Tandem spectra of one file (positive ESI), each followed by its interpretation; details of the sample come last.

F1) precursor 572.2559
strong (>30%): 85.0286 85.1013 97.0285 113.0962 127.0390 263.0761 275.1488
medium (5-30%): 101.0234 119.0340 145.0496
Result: Low-mass fragments fit 101.0234 C4H5O3+, 97.0285 C5H5O2+, 85.1013 C6H13+, 85.0286 C4H5O2+. It comes off at 2.6 min.

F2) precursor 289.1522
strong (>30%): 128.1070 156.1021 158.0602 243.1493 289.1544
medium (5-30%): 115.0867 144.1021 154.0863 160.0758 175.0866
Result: Low-mass fragments fit 156.1021 C8H14NO2+, 144.1021 C7H14NO2+, 115.0867 C5H11N2O+. It comes off at 2.5 min.

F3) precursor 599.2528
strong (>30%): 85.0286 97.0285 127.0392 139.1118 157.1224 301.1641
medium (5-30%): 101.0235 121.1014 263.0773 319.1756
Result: Low-mass fragments fit 127.0392 C6H7O3+, 121.1014 C9H13+, 101.0235 C4H5O3+, 85.0286 C4H5O2+. Candidate ion formulas, none certain: C29H43O11S+ (96% of fragment height). It comes off at 2.2 min.

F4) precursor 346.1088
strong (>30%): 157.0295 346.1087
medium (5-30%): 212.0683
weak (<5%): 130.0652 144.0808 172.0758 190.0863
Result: Candidate ion formulas, none certain: C18H17FNO5+ (100% of fragment height). The first would be C18H16FNO5 as [M+H]+. It comes off at 2.6 min.

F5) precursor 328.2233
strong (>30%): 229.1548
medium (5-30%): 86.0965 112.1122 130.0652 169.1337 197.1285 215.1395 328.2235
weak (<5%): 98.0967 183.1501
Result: [M+H]+ of C16H29N3O4; a weak lead is Diprotin B, CC(C)CC(NC(=O)C1CCCN1C(=O)C(N)C(C)C)C(=O)O or something close to it. Class: Carboxylic acids and derivatives. It comes off at 2.4 min.
Structure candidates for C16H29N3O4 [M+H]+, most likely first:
0.30 Diprotin B, CC(C)CC(NC(=O)C1CCCN1C(=O)C(N)C(C)C)C(=O)O
0.30 CCC(C)C(NC(=O)C1CCCN1C(=O)C(N)C(C)C)C(=O)O
0.40 other
Peak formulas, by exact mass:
328.2235 = precursor
229.1548 = C11H21N2O3+
215.1395 = C10H19N2O3+
197.1285 = C10H17N2O2+
169.1337 = C9H17N2O+
130.0652 = C9H8N+
112.1122 = C7H14N+
86.0965 = C5H12N+

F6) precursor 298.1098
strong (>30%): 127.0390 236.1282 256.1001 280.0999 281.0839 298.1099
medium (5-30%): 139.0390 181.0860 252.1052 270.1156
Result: Mass differences fit NH3 to 281.0839, H2O to 280.0999, C2H2O to 256.1001, CH2O2 to 252.1052. Candidate ion formulas, none certain: C14H20NO4S+ (100% of fragment height). Assuming C14H20NO4S+: fragments: 281.0839 C14H17O4S+, 280.0999 C14H18NO3S+, 270.1156 C13H20NO3S+, 256.1001 C12H18NO3S+, 252.1052 C13H18NO2S+, 236.1282 C13H18NO3+, 181.0860 C10H13O3+, 139.0390 C7H7O3+, 127.0390 C6H7O3+. It comes off at 2.5 min.

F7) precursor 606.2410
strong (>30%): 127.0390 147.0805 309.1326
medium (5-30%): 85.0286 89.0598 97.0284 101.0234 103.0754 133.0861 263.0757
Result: Candidate ion formulas, none certain: C26H40NO15+ (98% of fragment height). The first would be C26H36O15 as [M+NH4]+. Assuming C26H40NO15+: peaks explained: 309.1326 C16H21O6+, 263.0757 C10H15O8+, 147.0805 C10H11O+, 133.0861 C6H13O3+, 127.0390 C6H7O3+, 103.0754 C5H11O2+, 101.0234 C4H5O3+, 97.0284 C5H5O2+, 89.0598 C4H9O2+, 85.0286 C4H5O2+. It comes off at 2.6 min.

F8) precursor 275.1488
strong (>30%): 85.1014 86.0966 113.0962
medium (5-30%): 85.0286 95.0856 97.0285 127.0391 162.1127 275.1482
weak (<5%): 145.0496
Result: Mass differences fit C6H10O5 to 113.0962. Low-mass fragments fit 95.0856 C7H11+, 86.0966 C5H12N+, 85.1014 C6H13+, 85.0286 C4H5O2+. Possible markers: 86.0966 (leucine or isoleucine immonium). It comes off at 2.6 min.

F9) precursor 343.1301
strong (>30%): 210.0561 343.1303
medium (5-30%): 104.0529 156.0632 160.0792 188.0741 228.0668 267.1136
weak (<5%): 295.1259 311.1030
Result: Candidate ion formulas, none certain: C13H24N2NaO5S+ (100% of fragment height). It comes off at 2.7 min.

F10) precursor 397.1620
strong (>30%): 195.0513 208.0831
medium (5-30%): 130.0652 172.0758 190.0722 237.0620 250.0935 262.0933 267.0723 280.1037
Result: Low-mass fragments fit 130.0652 C9H8N+. Possible markers: 130.0652 (indole methylene). It comes off at 2.6 min.

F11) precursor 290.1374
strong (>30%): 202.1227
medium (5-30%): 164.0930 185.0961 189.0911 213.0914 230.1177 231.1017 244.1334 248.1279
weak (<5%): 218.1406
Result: Tentative composition C16H20NO4+. It comes off at 2.8 min.
Peak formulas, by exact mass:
248.1279 = C14H18NO3+
244.1334 = C15H18NO2+
231.1017 = C14H15O3+
230.1177 = C14H16NO2+
213.0914 = C14H13O2+
202.1227 = C13H16NO+
189.0911 = C12H13O2+
185.0961 = C13H13O+

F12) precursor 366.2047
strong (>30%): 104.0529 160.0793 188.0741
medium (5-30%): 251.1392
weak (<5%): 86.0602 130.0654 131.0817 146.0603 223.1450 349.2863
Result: Tentative composition C18H28N3O5+. A better scan would help confirm this. Much of the strong signal is not assigned to this ion. It comes off at 2.7 min.

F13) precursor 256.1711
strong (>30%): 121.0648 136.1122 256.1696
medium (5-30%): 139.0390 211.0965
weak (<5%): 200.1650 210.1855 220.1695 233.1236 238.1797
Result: Tentative composition C17H22NO+. It comes off at 2.8 min.
Peak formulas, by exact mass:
256.1696 = precursor
136.1122 = C9H14N+
121.0648 = C8H9O+

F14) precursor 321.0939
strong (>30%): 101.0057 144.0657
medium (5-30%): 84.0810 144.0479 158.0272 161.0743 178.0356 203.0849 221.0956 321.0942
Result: Ion C12H21N2O4S2+, likely [M+H]+ of C12H20N2O4S2; structure open. It comes off at 2.3 min.
Peak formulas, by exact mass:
321.0942 = precursor
221.0956 = C8H17N2O3S+
203.0849 = C8H15N2O2S+
178.0356 = C6H12NOS2+
161.0743 = C6H13N2OS+
158.0272 = C6H8NO2S+
144.0657 = C6H10NO3+
144.0479 = C6H10NOS+
101.0057 = C4H5OS+
84.0810 = C5H10N+

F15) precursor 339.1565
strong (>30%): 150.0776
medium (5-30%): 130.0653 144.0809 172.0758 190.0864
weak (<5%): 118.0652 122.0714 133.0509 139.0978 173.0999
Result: Tentative composition C17H19N6O2+. It comes off at 2.2 min.
Peak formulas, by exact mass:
190.0864 = C11H12NO2+
172.0758 = C11H10NO+
150.0776 = C6H8N5+
144.0809 = C10H10N+
130.0653 = C9H8N+
122.0714 = C6H8N3+

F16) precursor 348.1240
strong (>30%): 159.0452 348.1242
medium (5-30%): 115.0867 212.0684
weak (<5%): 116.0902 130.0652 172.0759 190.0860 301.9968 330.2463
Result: Low-mass fragments fit 115.0867 C5H11N2O+. Candidate ion formulas, none certain: C14H18N7O2S+ (84% of fragment height). It comes off at 2.4 min.

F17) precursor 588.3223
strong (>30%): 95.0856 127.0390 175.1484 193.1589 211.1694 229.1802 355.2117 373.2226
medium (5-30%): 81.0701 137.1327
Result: Tentative composition C25H50NO14+. This ion alone may not settle the call. It comes off at 2.9 min.
Peak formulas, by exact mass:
229.1802 = C13H25O3+
211.1694 = C13H23O2+
193.1589 = C13H21O+
175.1484 = C13H19+
137.1327 = C10H17+
127.0390 = C6H7O3+
95.0856 = C7H11+
81.0701 = C6H9+

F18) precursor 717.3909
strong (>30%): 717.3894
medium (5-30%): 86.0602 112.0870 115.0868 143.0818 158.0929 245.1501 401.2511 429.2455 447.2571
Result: Low-mass fragments fit 143.0818 C6H11N2O2+, 115.0868 C5H11N2O+, 86.0602 C4H8NO+. Candidate ion formulas, none certain: C33H57N4O13+ (100% of fragment height). It comes off at 2.1 min.

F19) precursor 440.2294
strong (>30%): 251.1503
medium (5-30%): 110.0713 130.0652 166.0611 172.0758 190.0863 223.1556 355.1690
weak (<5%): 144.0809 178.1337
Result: Low-mass fragments fit 130.0652 C9H8N+, 110.0713 C5H8N3+. Candidate ion formulas, none certain: C23H30N5O4+ (97% of fragment height). It comes off at 2.4 min.

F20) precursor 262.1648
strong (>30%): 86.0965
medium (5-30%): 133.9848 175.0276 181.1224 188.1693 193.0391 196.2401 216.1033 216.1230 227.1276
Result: Ion C12H24NO5+, likely [M+H]+ of C12H23NO5; structure open. A better scan would help confirm this. It comes off at 2.4 min.
Peak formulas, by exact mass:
227.1276 = C12H19O4+
216.1230 = C10H18NO4+
181.1224 = C11H17O2+
86.0965 = C5H12N+

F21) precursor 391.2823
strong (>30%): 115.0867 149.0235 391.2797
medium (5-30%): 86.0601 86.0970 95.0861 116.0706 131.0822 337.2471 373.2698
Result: Tentative composition C19H39N2O6+. It comes off at 2.3 min.
Peak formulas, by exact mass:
391.2797 = precursor
373.2698 = C19H37N2O5+
337.2471 = C19H33N2O3+
149.0235 = C8H5O3+
131.0822 = C5H11N2O2+
116.0706 = C5H10NO2+
115.0867 = C5H11N2O+
95.0861 = C7H11+
86.0970 = C5H12N+
86.0601 = C4H8NO+

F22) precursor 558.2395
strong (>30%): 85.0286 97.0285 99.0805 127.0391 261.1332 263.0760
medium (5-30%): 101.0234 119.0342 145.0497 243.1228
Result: Low-mass fragments fit 101.0234 C4H5O3+, 97.0285 C5H5O2+, 85.0286 C4H5O2+. It comes off at 2.2 min.

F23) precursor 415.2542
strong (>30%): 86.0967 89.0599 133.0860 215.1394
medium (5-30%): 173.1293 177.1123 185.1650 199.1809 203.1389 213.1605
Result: Tentative composition C19H35N4O6+. It comes off at 2.2 min.
Peak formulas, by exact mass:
215.1394 = C10H19N2O3+
213.1605 = C11H21N2O2+
203.1389 = C9H19N2O3+
199.1809 = C11H23N2O+
185.1650 = C10H21N2O+
177.1123 = C8H17O4+
173.1293 = C8H17N2O2+
133.0860 = C6H13O3+
89.0599 = C4H9O2+
86.0967 = C5H12N+

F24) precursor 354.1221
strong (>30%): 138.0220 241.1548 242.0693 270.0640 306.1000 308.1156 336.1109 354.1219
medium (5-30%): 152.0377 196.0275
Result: Mass differences fit H2O to 336.1109, CH2O2 to 308.1156. Candidate ion formulas, none certain: C13H24NO8S+ (87% of fragment height); C16H21ClN3O4+ (93% of fragment height); C15H21N3O5P+ (93% of fragment height). The first would be C13H23NO8S as [M+H]+. Assuming C13H24NO8S+: peaks explained: 336.1109 C13H22NO7S+, 308.1156 C12H22NO6S+, 306.1000 C12H20NO6S+, 270.0640 C8H16NO7S+, 242.0693 C7H16NO6S+, 196.0275 C5H10NO5S+, 152.0377 C4H10NO3S+, 138.0220 C3H8NO3S+. It comes off at 2.2 min.

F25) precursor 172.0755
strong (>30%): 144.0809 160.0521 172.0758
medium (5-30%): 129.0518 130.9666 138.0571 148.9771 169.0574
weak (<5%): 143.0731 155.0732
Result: Ion C11H10NO+, likely [M+H]+ of C11H9NO; structure open. It comes off at 2.5 min.

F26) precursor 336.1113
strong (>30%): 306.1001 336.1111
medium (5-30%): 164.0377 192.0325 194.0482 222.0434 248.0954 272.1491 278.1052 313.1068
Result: Mass differences fit CH2O to 306.1001. Candidate ion formulas, none certain: C13H22NO7S+ (84% of fragment height); C16H19ClN3O3+ (83% of fragment height). Assuming C13H22NO7S+: fragments: 306.1001 C12H20NO6S+, 278.1052 C11H20NO5S+, 272.1491 C13H22NO5+, 248.0954 C10H18NO4S+, 222.0434 C7H12NO5S+, 194.0482 C6H12NO4S+, 192.0325 C6H10NO4S+, 164.0377 C5H10NO3S+. It comes off at 2.2 min.

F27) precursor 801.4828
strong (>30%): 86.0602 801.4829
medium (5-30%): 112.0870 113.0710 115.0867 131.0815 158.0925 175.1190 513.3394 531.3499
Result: Low-mass fragments fit 131.0815 C5H11N2O2+, 115.0867 C5H11N2O+, 113.0710 C5H9N2O+, 112.0870 C5H10N3+, 86.0602 C4H8NO+. It comes off at 2.8 min.

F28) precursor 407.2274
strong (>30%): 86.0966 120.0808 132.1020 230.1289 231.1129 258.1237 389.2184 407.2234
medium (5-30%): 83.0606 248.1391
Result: [M+H]+ of C20H30N4O5; a weak lead is Gln-Leu-Phe, CC(C)CC(NC(=O)C(N)CCC(N)=O)C(=O)NC(Cc1ccccc1)C(=O)O or something close to it. Class: Polypeptides. It comes off at 2.5 min.
Structure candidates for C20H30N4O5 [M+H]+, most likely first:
0.21 Gln-Leu-Phe, CC(C)CC(NC(=O)C(N)CCC(N)=O)C(=O)NC(Cc1ccccc1)C(=O)O
0.07 Gln-Ile-Phe, CCC(C)C(NC(=O)C(N)CCC(N)=O)C(=O)NC(Cc1ccccc1)C(=O)O
0.72 other
Peak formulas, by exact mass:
389.2184 = C20H29N4O4+
258.1237 = C14H16N3O2+
248.1391 = C13H18N3O2+
231.1129 = C13H15N2O2+
230.1289 = C13H16N3O+
132.1020 = C6H14NO2+
120.0808 = C8H10N+
86.0966 = C5H12N+
83.0606 = C4H7N2+

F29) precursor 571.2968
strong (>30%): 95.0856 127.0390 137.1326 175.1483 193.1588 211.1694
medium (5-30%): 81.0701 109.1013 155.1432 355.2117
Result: Ion C25H47O14+, likely [M+H]+ of C25H46O14; structure open. It comes off at 2.9 min.
Peak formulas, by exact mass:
211.1694 = C13H23O2+
193.1588 = C13H21O+
175.1483 = C13H19+
155.1432 = C10H19O+
137.1326 = C10H17+
127.0390 = C6H7O3+
109.1013 = C8H13+
95.0856 = C7H11+
81.0701 = C6H9+

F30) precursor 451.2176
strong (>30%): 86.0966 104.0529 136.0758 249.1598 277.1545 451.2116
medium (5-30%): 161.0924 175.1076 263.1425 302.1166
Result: Low-mass fragments fit 161.0924 C6H13N2O3+, 86.0966 C5H12N+. Possible markers: 86.0966 (leucine or isoleucine immonium). It comes off at 2.1 min.

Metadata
Organism: Amycolatopsis
Acquired on: Q-Exactive
Preparation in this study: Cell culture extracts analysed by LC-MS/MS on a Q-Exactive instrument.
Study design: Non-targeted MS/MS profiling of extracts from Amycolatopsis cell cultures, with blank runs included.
Material: cell culture extract
Method: Q-Exactive LC-MS/MS
Title: Amycolatopsis Extracts
